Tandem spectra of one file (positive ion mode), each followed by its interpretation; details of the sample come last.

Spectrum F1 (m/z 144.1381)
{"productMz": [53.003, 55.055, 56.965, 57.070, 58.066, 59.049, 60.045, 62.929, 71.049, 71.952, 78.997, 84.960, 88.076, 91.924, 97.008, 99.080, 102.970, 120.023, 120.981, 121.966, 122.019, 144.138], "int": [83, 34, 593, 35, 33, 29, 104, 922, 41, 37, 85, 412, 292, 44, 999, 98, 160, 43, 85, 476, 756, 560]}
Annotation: C8H18NO+; most likely C8H17NO as [M+H]+. No structure assigned. Much of the strong signal is not assigned to this ion. It comes off at 8.0 min.

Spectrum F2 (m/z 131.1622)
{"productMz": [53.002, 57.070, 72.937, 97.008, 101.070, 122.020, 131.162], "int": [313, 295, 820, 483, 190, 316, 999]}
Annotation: Best ion formula, uncertain: C8H20N+. What was isolated is the M+1 isotope of that ion. It comes off at 8.0 min.

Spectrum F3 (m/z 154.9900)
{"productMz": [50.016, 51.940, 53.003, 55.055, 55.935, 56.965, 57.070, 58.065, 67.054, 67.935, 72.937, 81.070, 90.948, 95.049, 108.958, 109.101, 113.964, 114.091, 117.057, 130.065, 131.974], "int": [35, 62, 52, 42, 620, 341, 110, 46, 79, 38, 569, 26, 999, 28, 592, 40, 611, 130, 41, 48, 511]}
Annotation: Likely inorganic or metal-containing ion. (p = 0.80). It comes off at 8.0 min.

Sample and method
Organism: Homo sapiens
Instrument: Q Exactive
Study design: Plasma from first-episode psychosis patients was profiled by untargeted LC-MS and a targeted kit to characterize antipsychotic medication effects and metabolic signatures. Each sample was injected in triplicate, with replicates run in separate batches.
Material: plasma
Clinical group: first episode psychosis
Project: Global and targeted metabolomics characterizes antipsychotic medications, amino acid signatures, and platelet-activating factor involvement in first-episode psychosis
